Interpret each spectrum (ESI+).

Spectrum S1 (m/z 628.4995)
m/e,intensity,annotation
89.0596,100.0,C4H9O2+
133.0857,99.0,C6H13O3+
228.2774,67.1,
343.2023,58.8,
Annotation: [M+NH4]+ of C32H66O10; a weak lead is CCCCCCCCCCCCCCOCCOCCOCCOCCOCCOCCOCCOCCOCCO or something close to it. tR 15.3 min. CE 30.
Structure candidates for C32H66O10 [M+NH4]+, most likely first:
CCCCCCCCCCCCCCOCCOCCOCCOCCOCCOCCOCCOCCOCCO, p=0.37
CCCCCCCCOCCOCCOCCOCCOCCOCCOCCOCCOCCOCCCCCC, p=0.06
CCCCCCCOCCOCCOCCOCCOCCOCCOCCOCCOCCOCCCCCCC, p=0.05
something else, p=0.52

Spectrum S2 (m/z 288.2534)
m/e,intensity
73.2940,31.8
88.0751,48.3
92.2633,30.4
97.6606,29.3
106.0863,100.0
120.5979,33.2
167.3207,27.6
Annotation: [M+H]+ of C16H33NO3; probably Lauryl diethanolamide, CCCCCCCCCCCC(=O)N(CCO)CCO or a near isomer. Some main peaks are unassigned, so the spectrum may be mixed. tR 15.3 min. CE 30.

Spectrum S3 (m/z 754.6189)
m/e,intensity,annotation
236.2373,8.7,C16H30N+
238.2527,18.9,C16H32N+
250.2526,100.0,C17H32N+
251.2570,5.2,
268.2628,7.6,C17H34NO+
339.2896,7.6,C21H39O3+
562.5510,4.2,
574.5553,19.3,C38H72NO2+
576.5704,7.7,C38H74NO2+
592.5627,4.6,
Annotation: Tentatively the lipid HexCer 38:2;O2 (C44H83NO8, [M+H]+). The spectrum may be mixed. tR 15.3 min. CE 30.

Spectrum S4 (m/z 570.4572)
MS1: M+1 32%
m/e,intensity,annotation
70.9822,19.3,
84.0469,22.5,
89.0596,68.8,C4H9O2+
118.1222,20.3,
123.8386,22.6,
133.0856,100.0,C6H13O3+
133.0981,21.2,
237.0813,20.8,
317.0632,23.1,
Annotation: Ion formula C29H64NO9+; adduct and structure open. This scan alone may not settle the call. tR 15.3 min. CE 30.

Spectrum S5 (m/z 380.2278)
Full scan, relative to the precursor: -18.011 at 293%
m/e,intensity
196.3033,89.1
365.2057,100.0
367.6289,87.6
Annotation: Ion formula probably C17H34NO8+. This ion alone may not settle the call. Some main peaks are unassigned, so the spectrum may be mixed. tR 15.3 min. CE 30.

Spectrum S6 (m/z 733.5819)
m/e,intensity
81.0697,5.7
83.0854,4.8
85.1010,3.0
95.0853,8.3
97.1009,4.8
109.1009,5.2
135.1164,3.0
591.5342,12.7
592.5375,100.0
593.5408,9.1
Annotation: Ion formula probably C40H82N2O7P+. The spectrum may be mixed. tR 15.3 min. CE 30.

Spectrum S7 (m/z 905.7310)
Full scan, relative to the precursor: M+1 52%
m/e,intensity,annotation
184.0732,100.0,C5H15NO4P+
193.9181,4.6,
283.1943,5.6,
316.2309,4.6,
788.6216,13.0,
Annotation: Probably PS O-44:1, C50H98NO9P, as [M+NH4]+. tR 15.3 min. CE 30.

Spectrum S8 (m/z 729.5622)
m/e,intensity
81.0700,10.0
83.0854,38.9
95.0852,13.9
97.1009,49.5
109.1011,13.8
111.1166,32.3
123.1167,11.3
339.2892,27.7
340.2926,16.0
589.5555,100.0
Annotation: Ion formula C41H79NO7P+; adduct and structure open. Class: Glycerophospholipids. What was isolated is the M+1 isotope of that ion. tR 15.3 min. CE 30.

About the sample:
Organism: Caenorhabditis elegans
MS platform: Thermo Orbitrap ID-X Tribrid
Run details: method: positive mode lipidomics, C18; genotype: wild type; medium: NGM plates with OP50, 51 mM NaCl; material: whole worms (day 1 adults); time: day 1 adult; sample source: C.Elegans tissue
Data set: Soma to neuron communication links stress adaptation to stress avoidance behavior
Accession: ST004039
